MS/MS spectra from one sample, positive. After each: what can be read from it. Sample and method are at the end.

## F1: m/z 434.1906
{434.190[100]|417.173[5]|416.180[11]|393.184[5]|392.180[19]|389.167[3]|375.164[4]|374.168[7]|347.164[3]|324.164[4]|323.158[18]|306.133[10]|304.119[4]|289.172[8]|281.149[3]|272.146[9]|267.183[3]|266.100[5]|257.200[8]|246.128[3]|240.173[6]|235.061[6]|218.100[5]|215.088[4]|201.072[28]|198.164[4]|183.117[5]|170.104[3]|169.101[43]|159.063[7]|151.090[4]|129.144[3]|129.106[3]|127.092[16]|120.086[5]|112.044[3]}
Ion C17H32N5O4S2+, likely [M+H]+ of C17H31N5O4S2; structure open. This scan alone may not settle the call. (p = 0.79). tR 0.8 min.
Peak formulas, by exact mass: 434.190 precursor | 416.180 C17H30N5O3S2+ | 392.180 C15H30N5O3S2+ | 389.167 C16H29N4O3S2+ | 374.168 C15H28N5O2S2+ | 306.133 C12H24N3O2S2+ | 304.119 C12H22N3O2S2+ | 289.172 C12H25N4O2S+ | 272.146 C12H22N3O2S+ | 267.183 C13H23N4O2+ | 266.100 C9H20N3O2S2+ | 246.128 C10H20N3O2S+ | 240.173 C12H22N3O2+ | 218.100 C13H16NS+ | 183.117 C14H15+ | 169.101 C13H13+ | 151.090 C5H15N2OS+ | 120.086 C5H14NS+

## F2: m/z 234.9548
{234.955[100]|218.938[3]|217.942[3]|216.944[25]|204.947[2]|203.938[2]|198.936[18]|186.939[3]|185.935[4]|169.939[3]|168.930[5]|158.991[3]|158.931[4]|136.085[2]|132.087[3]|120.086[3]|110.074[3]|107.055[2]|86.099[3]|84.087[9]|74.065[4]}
Likely inorganic or metal-containing ion. (p = 0.80). tR 1.3 min.

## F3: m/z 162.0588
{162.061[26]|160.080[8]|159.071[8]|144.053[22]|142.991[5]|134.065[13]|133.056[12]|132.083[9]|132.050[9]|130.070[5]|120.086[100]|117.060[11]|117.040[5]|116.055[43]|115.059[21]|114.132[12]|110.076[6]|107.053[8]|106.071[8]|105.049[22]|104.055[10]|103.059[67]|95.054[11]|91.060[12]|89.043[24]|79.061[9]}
Best ion formula, uncertain: C6H12NO2S+. This scan alone may not settle the call. tR 0.7 min.

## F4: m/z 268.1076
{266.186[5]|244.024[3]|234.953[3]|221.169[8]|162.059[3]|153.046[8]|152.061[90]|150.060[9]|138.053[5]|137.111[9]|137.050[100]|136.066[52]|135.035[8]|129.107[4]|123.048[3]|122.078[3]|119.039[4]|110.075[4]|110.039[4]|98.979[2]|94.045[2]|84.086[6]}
Best ion formula, uncertain: C10H14N5O4+. This scan alone may not settle the call. Some main peaks are unassigned, so the spectrum may be mixed. tR 0.7 min.

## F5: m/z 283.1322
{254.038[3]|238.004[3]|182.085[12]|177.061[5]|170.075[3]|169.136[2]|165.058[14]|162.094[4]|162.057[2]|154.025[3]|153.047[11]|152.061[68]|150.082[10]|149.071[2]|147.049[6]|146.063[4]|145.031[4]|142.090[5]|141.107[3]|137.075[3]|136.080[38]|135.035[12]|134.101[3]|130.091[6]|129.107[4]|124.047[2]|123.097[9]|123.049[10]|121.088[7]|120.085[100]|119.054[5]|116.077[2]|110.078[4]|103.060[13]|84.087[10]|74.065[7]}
Best ion formula, uncertain: C13H19N2O5+. Some main peaks are unassigned, so the spectrum may be mixed. tR 0.8 min.

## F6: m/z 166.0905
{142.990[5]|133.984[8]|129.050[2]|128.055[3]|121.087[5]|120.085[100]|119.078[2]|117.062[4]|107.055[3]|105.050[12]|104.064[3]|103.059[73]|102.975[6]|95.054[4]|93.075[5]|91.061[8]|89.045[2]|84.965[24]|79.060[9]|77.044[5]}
Neutral losses: CH2O2 to 120.085. Ranked ion formulas (unconfirmed): C6H16NO2S+ (43% of fragment height). tR 1.2 min.

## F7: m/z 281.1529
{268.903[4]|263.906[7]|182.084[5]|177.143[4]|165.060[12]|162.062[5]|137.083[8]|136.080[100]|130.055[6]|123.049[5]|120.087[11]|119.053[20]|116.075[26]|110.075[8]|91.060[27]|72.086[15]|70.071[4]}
Ion C14H21N2O4+, likely [M+H]+ of C14H20N2O4; structure open. Some main peaks are unassigned, so the spectrum may be mixed. tR 1.5 min.

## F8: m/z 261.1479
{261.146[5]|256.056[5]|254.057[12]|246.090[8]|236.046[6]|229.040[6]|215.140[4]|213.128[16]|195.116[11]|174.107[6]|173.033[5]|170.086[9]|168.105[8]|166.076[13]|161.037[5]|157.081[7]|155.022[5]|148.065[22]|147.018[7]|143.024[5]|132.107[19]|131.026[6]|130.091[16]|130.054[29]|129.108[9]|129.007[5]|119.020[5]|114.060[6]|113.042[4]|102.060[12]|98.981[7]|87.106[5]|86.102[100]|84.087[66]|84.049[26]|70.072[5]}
Best ion formula, uncertain: C11H21N2O5+. This scan alone may not settle the call. Some main peaks are unassigned, so the spectrum may be mixed. tR 0.6 min.

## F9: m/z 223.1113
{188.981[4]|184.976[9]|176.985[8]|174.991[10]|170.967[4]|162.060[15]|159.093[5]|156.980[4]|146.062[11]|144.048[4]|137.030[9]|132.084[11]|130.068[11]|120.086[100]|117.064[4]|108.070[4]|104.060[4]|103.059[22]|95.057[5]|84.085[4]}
Ranked ion formulas (unconfirmed): C8H19N2O3S+ (50% of fragment height). tR 1.1 min.

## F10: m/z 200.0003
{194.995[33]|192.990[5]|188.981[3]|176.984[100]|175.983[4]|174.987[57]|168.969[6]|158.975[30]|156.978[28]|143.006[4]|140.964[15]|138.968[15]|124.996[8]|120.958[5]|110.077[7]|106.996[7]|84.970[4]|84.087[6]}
Likely inorganic or metal-containing ion. (p = 0.80). tR 1.3 min.

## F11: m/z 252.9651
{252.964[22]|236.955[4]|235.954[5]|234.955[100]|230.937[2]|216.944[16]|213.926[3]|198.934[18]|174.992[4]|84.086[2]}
Likely inorganic or metal-containing ion. (p = 0.80). tR 1.4 min.

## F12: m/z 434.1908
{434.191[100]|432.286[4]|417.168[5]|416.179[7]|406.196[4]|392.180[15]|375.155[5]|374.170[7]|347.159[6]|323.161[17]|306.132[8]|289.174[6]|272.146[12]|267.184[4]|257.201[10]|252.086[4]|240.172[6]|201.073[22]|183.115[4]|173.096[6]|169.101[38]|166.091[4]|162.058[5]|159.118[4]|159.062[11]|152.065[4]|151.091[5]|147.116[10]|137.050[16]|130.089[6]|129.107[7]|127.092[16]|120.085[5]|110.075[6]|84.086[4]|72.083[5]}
Ion C17H32N5O4S2+, likely [M+H]+ of C17H31N5O4S2; structure open. This scan alone may not settle the call. (p = 0.79). tR 0.7 min.
Peak formulas, by exact mass: 434.191 precursor | 417.168 C17H29N4O4S2+ | 416.179 C17H30N5O3S2+ | 406.196 C16H32N5O3S2+ | 392.180 C15H30N5O3S2+ | 375.155 C15H27N4O3S2+ | 374.170 C15H28N5O2S2+ | 323.161 C12H27N4O2S2+ | 306.132 C12H24N3O2S2+ | 272.146 C12H22N3O2S+ | 240.172 C12H22N3O2+ | 183.115 C9H15N2O2+ | 169.101 C13H13+ | 166.091 C6H16NO2S+ | 159.118 C12H15+ | 151.091 C5H15N2OS+ | 147.116 C11H15+ | 120.085 C5H14NS+

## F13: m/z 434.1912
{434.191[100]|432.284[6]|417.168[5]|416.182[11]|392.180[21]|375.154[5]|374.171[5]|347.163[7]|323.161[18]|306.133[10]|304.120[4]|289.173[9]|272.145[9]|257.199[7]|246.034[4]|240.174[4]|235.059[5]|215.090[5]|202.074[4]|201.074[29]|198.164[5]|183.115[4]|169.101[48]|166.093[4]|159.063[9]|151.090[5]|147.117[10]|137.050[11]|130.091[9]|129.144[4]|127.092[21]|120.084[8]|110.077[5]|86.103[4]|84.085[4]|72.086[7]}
Ion C17H32N5O4S2+, likely [M+H]+ of C17H31N5O4S2; structure open. This scan alone may not settle the call. (p = 0.79). tR 0.8 min.
Peak formulas, by exact mass: 434.191 precursor | 417.168 C17H29N4O4S2+ | 416.182 C17H30N5O3S2+ | 392.180 C15H30N5O3S2+ | 375.154 C15H27N4O3S2+ | 374.171 C15H28N5O2S2+ | 323.161 C12H27N4O2S2+ | 306.133 C12H24N3O2S2+ | 289.173 C12H25N4O2S+ | 272.145 C12H22N3O2S+ | 257.199 C12H25N4O2+ | 215.090 C14H15S+ | 201.074 C13H13S+ | 183.115 C9H15N2O2+ | 169.101 C13H13+ | 151.090 C5H15N2OS+ | 147.117 C11H15+ | 120.084 C5H14NS+

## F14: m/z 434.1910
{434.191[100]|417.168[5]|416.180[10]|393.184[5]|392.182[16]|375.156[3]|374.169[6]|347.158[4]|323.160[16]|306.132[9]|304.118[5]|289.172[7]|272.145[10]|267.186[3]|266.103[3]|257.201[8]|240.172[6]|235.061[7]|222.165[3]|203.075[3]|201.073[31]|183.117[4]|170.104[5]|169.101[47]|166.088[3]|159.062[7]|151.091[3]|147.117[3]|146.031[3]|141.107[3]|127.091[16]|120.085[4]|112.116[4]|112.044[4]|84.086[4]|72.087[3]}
Ion C17H32N5O4S2+, likely [M+H]+ of C17H31N5O4S2; structure open. This scan alone may not settle the call. (p = 0.81). tR 0.9 min.
Peak formulas, by exact mass: 434.191 precursor | 417.168 C17H29N4O4S2+ | 416.180 C17H30N5O3S2+ | 392.182 C15H30N5O3S2+ | 375.156 C15H27N4O3S2+ | 374.169 C15H28N5O2S2+ | 323.160 C12H27N4O2S2+ | 306.132 C12H24N3O2S2+ | 304.118 C12H22N3O2S2+ | 289.172 C12H25N4O2S+ | 272.145 C12H22N3O2S+ | 267.186 C10H27N4O2S+ | 266.103 C14H20NS2+ | 240.172 C12H22N3O2+ | 222.165 C9H24N3OS+ | 203.075 C9H15O3S+ | 201.073 C13H13S+ | 183.117 C14H15+ | 169.101 C13H13+ | 166.088 C9H12NO2+ | 151.091 C5H15N2OS+ | 147.117 C11H15+ | 120.085 C5H14NS+

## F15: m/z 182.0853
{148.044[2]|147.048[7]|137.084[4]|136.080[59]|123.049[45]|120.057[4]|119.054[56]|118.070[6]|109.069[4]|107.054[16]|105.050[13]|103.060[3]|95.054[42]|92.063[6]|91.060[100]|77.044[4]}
Neutral losses: CH2O2 to 136.080, C2H5NO2 to 107.054. Ranked ion formulas (unconfirmed): C6H16NO3S+ (67% of fragment height). If right, neutral C6H15NO3S, [M+H]+. Under C6H16NO3S+: main product ions: 147.048 C6H11O2S+, 136.080 C5H14NOS+, 123.049 C4H11O2S+, 119.054 C5H11OS+, 118.070 C5H12NS+, 107.054 C4H11OS+, 91.060 C4H11S+. tR 0.5 min.

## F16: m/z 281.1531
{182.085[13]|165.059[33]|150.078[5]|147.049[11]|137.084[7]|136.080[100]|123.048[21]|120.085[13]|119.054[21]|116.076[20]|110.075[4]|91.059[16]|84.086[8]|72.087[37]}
Ion C14H21N2O4+, likely [M+H]+ of C14H20N2O4; structure open. Some main peaks are unassigned, so the spectrum may be mixed. tR 1.4 min.

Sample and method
Source: Mus musculus
Mass spectrometer: impact
Preparation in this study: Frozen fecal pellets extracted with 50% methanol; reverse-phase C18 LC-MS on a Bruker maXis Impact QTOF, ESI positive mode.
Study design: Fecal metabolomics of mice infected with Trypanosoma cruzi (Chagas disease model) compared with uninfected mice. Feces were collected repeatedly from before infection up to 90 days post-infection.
Latitude and longitude as deposited: 32.84 N, 117.26 W
Health: healthy
Extract: 50% methanol
Infection phase: post
Time: day 3 post-infection
Treatment: uninfected control
Material: feces
Method: LC-MS C18 positive ESI, maXis Impact
